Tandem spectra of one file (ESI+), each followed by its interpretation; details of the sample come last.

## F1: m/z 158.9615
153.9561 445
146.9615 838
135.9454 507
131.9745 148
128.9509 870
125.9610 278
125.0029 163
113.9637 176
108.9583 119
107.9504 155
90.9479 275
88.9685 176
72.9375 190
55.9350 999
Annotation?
Likely inorganic or metal-containing ion. Observed at 0.6 min.

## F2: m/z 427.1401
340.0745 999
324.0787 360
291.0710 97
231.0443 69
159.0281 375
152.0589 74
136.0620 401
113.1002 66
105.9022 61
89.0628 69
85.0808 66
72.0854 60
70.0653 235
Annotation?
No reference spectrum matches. Formula: undetermined. By mass alone: 136.0620 C5H6N5+, 70.0653 C4H8N+. Commonly read as 136.0620 (protonated adenine), 70.0653 (proline immonium), though other structures fit. Observed at 0.5 min.

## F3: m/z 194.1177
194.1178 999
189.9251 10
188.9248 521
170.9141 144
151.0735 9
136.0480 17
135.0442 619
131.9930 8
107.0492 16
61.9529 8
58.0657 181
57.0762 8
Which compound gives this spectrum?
Tentatively (4-carboxyphenyl)methyl-trimethylazanium, C[N+](C)(C)Cc1ccc(C(=O)O)cc1 or a related isomer (C11H16NO2, [M]+). Class: Benzene and substituted derivatives. Observed at 0.8 min.
Chance of each structure for C11H16NO2 [M]+: 0.43 (4-carboxyphenyl)methyl-trimethylazanium, C[N+](C)(C)Cc1ccc(C(=O)O)cc1; 0.03 (3-carboxyphenyl)methyl-trimethylazanium, C[N+](C)(C)Cc1cccc(C(=O)O)c1; 0.54 none of these

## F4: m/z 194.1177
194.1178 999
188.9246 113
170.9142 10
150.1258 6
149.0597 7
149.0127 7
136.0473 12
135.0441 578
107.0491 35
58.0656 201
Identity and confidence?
Assigned ions: 135.0441 C8H7O2+, 107.0491 C7H7O+, 58.0656 C3H8N+. [M]+ of C11H16NO2; best candidate, uncertain: (4-carboxyphenyl)methyl-trimethylazanium, C[N+](C)(C)Cc1ccc(C(=O)O)cc1. Observed at 1.8 min.
Chance of each structure for C11H16NO2 [M]+: 0.57 (4-carboxyphenyl)methyl-trimethylazanium, C[N+](C)(C)Cc1ccc(C(=O)O)cc1; 0.06 (3-carboxyphenyl)methyl-trimethylazanium, C[N+](C)(C)Cc1cccc(C(=O)O)c1; 0.37 none of these

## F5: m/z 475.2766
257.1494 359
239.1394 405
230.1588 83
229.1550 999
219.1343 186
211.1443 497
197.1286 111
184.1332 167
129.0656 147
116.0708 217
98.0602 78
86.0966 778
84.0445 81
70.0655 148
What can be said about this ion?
Assigned ions: 229.1550 C11H21N2O3+, 86.0966 C5H12N+. Tentative composition C21H39N4O8+. Observed at 2.4 min.

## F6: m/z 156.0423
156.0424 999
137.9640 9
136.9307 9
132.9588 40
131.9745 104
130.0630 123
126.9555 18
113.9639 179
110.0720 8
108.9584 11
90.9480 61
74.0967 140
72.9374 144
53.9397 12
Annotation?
Likely inorganic or metal-containing ion. A better scan would help confirm this. Observed at 1.1 min.

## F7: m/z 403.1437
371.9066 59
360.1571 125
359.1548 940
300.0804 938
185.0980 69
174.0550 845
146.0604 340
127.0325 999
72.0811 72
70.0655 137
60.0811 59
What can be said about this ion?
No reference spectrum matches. Ranked ion formulas (unconfirmed): C19H23N4O4S+, score 0.77. If right, neutral C19H22N4O4S, [M+H]+. Losses from the precursor: CO2 to 359.1548. By mass alone: 72.0811 C4H10N+, 70.0655 C4H8N+, 60.0811 C3H10N+. Observed at 0.5 min.

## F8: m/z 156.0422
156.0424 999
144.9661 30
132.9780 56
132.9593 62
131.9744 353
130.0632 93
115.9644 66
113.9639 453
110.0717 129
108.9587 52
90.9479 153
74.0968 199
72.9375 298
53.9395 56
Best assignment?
Likely inorganic or metal-containing ion. A better scan would help confirm this. Observed at 0.6 min.

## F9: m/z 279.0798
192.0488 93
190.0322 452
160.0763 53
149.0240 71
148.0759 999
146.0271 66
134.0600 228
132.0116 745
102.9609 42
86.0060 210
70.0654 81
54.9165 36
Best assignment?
Main product ions: 148.0759 C9H10NO+, 132.0116 C4H6NO2S+. [M+H]+ of C13H14N2O3S; best candidate, uncertain: O=C(O)C1CSC(Cc2c[nH]c3ccc(O)cc23)N1. Observed at 0.8 min.
Chance of each structure for C13H14N2O3S [M+H]+: 0.64 O=C(O)C1CSC(Cc2c[nH]c3ccc(O)cc23)N1; 0.36 none of these

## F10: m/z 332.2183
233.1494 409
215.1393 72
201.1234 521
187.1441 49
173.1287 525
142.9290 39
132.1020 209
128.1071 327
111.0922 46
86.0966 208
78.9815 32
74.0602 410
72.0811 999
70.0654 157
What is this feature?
Ion C15H30N3O5+, likely [M+H]+ of C15H29N3O5; structure open. Class: Polypeptides. Observed at 2.3 min.
Chance of each structure for C15H29N3O5 [M+H]+: 0.16 Val-Thr-Leu, CC(C)CC(NC(=O)C(NC(=O)C(N)C(C)C)C(C)O)C(=O)O; 0.06 Val-Thr-Ile, CCC(C)C(NC(=O)C(NC(=O)C(N)C(C)C)C(C)O)C(=O)O; 0.78 none of these

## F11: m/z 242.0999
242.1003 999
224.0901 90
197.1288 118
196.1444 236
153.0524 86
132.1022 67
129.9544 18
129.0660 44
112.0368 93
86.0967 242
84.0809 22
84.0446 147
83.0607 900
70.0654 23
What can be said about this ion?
Assigned ions: 224.0901 C9H15NNaO4+, 153.0524 C6H10NaO3+, 132.1022 C6H14NO2+, 112.0368 C3H7NNaO2+, 86.0967 C5H12N+, 84.0446 C4H6NO+. Composition C9H17NNaO5+; not identified further. Observed at 0.5 min.

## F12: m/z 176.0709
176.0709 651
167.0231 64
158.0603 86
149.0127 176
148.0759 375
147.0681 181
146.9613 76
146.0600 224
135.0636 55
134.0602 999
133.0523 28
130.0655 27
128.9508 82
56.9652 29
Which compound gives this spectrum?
[M+H]+ of C10H9NO2, probably 5-Hydroxyindoleacetaldehyde, O=CCc1c[nH]c2ccc(O)cc12. Class: Indoles and derivatives. Observed at 1.1 min.
Chance of each structure for C10H9NO2 [M+H]+: 0.74 5-Hydroxyindoleacetaldehyde, O=CCc1c[nH]c2ccc(O)cc12; 0.26 none of these

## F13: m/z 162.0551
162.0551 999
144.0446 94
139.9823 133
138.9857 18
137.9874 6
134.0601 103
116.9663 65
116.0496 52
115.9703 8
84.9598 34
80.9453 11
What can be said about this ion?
Ion C9H8NO2+, likely [M+H]+ of C9H7NO2; structure open. Observed at 1.3 min.

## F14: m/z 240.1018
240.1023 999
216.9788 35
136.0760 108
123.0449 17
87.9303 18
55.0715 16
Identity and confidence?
Main product ions: 136.0760 C8H10NO+, 123.0449 C7H7O2+. Tentative composition C15H14NO2+. Observed at 0.5 min.
Chance of each structure: 0.06 2-(3-acetylpyridin-1-ium-1-yl)-1-phenylethanone, CC(=O)c1ccc[n+](CC(=O)c2ccccc2)c1 as [M]+; 0.04 1-[4-[(2-hydroxyphenyl)methylideneamino]phenyl]ethanone, CC(=O)c1ccc(N=Cc2ccccc2O)cc1 as [M+H]+; 0.90 none of these

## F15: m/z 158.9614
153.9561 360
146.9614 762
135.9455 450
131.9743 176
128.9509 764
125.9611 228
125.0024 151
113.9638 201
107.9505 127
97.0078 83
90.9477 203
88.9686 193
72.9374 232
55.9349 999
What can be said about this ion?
Likely inorganic or metal-containing ion. Observed at 1.6 min.

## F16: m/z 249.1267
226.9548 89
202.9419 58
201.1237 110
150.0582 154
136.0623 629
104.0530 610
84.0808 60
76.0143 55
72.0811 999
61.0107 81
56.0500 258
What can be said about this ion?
Fragment formulas: 104.0530 C4H10NS+, 72.0811 C4H10N+. Tentatively CSCCC(NC(=O)C(N)C(C)C)C(=O)O or a related isomer (C10H20N2O3S, [M+H]+). Class: Carboxylic acids and derivatives. Observed at 0.5 min.
Chance of each structure for C10H20N2O3S [M+H]+: 0.50 CSCCC(NC(=O)C(N)C(C)C)C(=O)O; 0.50 none of these

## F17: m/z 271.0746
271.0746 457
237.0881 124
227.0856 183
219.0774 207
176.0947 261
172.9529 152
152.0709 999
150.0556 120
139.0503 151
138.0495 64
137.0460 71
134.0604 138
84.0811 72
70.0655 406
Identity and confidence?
Peaks explained: 219.0774 C11H11N2O3+, 152.0709 C8H10NO2+, 70.0655 C4H8N+. Tentative composition C11H15N2O4S+. Observed at 0.4 min.
Chance of each structure for C11H14N2O4S [M+H]+: 0.33 Cc1ncc(CO)c(C2NC(C(=O)O)CS2)c1O; 0.67 none of these

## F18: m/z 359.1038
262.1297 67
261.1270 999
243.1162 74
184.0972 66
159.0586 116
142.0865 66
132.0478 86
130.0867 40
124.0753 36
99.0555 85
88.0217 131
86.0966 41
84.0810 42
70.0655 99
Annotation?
[M+H]+ of C11H23N2O7PS, probably Phosphopantetheine, CC(C)(COP(=O)(O)O)C(O)C(=O)NCCC(=O)NCCS. Observed at 0.5 min.
Chance of each structure for C11H23N2O7PS [M+H]+: 0.78 Phosphopantetheine, CC(C)(COP(=O)(O)O)C(O)C(=O)NCCC(=O)NCCS; 0.22 none of these

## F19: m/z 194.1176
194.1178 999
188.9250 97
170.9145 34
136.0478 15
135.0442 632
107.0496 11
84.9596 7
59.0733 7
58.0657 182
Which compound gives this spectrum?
[M]+ of C11H16NO2; best candidate, uncertain: (4-carboxyphenyl)methyl-trimethylazanium, C[N+](C)(C)Cc1ccc(C(=O)O)cc1. Observed at 2.3 min.
Chance of each structure for C11H16NO2 [M]+: 0.57 (4-carboxyphenyl)methyl-trimethylazanium, C[N+](C)(C)Cc1ccc(C(=O)O)cc1; 0.06 (3-carboxyphenyl)methyl-trimethylazanium, C[N+](C)(C)Cc1cccc(C(=O)O)c1; 0.37 none of these

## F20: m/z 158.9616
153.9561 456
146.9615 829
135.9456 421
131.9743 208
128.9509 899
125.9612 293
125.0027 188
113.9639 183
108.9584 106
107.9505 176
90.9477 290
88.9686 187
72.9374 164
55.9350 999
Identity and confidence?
Likely inorganic or metal-containing ion. Observed at 1.1 min.

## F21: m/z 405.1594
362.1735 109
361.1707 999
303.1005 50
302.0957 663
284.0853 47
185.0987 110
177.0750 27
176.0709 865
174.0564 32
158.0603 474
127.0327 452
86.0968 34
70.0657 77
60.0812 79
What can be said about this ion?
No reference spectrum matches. Ranked ion formulas (unconfirmed): C19H25N4O4S+, score 0.59. If right, neutral C19H24N4O4S, [M+H]+. Losses from the precursor: CO2 to 361.1707. By mass alone: 70.0657 C4H8N+, 60.0812 C3H10N+. Observed at 0.5 min.

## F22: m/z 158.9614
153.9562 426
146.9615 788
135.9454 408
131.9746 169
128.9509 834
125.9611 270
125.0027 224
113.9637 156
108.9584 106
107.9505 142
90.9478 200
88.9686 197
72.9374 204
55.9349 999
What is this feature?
Likely inorganic or metal-containing ion. Observed at 2.1 min.

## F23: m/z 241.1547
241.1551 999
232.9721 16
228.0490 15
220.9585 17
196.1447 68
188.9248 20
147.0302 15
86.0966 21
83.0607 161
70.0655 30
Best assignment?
Composition C12H21N2O3+; not identified further. Class: Carboxylic acids and derivatives. A better scan would help confirm this. Observed at 0.4 min.
Chance of each structure for C12H20N2O3 [M+H]+: 0.10 6-amino-2-(hex-5-ynoylamino)hexanoic acid, C#CCCCC(=O)NC(CCCCN)C(=O)O; 0.05 O=C(NC1(C(=O)O)CCCC1)C1CCCCN1; 0.85 none of these

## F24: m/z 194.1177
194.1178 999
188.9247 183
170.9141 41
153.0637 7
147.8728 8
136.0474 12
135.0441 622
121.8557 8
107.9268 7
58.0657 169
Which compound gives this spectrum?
Tentatively (4-carboxyphenyl)methyl-trimethylazanium, C[N+](C)(C)Cc1ccc(C(=O)O)cc1 or a related isomer (C11H16NO2, [M]+). Class: Benzene and substituted derivatives. Observed at 1.3 min.
Chance of each structure for C11H16NO2 [M]+: 0.43 (4-carboxyphenyl)methyl-trimethylazanium, C[N+](C)(C)Cc1ccc(C(=O)O)cc1; 0.03 (3-carboxyphenyl)methyl-trimethylazanium, C[N+](C)(C)Cc1cccc(C(=O)O)c1; 0.54 none of these

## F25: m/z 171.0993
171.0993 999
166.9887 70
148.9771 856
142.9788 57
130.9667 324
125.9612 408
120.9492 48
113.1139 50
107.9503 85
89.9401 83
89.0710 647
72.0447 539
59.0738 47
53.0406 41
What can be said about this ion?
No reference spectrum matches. Formula: undetermined. Observed at 1.4 min.

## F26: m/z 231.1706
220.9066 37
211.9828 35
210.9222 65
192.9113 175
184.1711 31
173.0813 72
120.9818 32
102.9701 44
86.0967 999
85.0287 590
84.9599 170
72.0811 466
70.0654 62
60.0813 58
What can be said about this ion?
Fragment formulas: 86.0967 C5H12N+, 85.0287 C4H5O2+, 72.0811 C4H10N+, 70.0654 C4H8N+. Ion C11H23N2O3+, likely [M+H]+ of C11H22N2O3; structure open. Class: Carboxylic acids and derivatives. Observed at 0.7 min.
Chance of each structure for C11H22N2O3 [M+H]+: 0.18 Valylleucine, CC(C)CC(NC(=O)C(N)C(C)C)C(=O)O; 0.08 ValylIsoleucine, CCC(C)C(NC(=O)C(N)C(C)C)C(=O)O; 0.74 none of these

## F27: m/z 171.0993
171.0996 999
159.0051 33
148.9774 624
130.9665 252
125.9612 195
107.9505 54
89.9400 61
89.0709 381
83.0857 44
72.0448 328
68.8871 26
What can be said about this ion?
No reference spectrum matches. Formula: undetermined. Observed at 1.9 min.

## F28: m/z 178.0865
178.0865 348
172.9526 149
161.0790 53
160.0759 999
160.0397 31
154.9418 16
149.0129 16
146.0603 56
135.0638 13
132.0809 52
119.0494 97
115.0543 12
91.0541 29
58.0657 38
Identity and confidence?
Assigned ions: 160.0759 C10H10NO+, 146.0603 C9H8NO+, 132.0809 C9H10N+, 119.0494 C8H7O+. [M+H]+ of C10H11NO2, probably 5-Hydroxytryptophol, OCCc1c[nH]c2ccc(O)cc12. Observed at 1.0 min.
Chance of each structure for C10H11NO2 [M+H]+: 0.74 5-Hydroxytryptophol, OCCc1c[nH]c2ccc(O)cc12; 0.26 none of these

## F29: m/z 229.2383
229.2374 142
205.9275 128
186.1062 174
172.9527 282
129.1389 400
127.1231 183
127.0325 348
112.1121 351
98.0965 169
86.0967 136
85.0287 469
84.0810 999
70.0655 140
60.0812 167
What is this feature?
Ion C12H29N4+, likely [M+H]+ of C12H28N4; structure open. Class: Organonitrogen compounds. Observed at 0.4 min.
Chance of each structure for C12H28N4 [M+H]+: 0.10 CC=NCCCNCCCCNCCCN; 0.07 1,4,8,13-tetrazacyclohexadecane, C1CCNCCCNCCNCCCNC1; 0.83 none of these

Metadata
Species: Mus musculus
MS platform: Q Exactive
Study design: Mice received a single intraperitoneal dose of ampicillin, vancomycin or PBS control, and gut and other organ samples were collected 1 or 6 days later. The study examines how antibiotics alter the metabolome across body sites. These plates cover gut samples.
Material: colon
Extract: methanol-water (1:1)
Method: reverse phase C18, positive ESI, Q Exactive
Study: ABX 3D Mouse Plates 1-16
Accession: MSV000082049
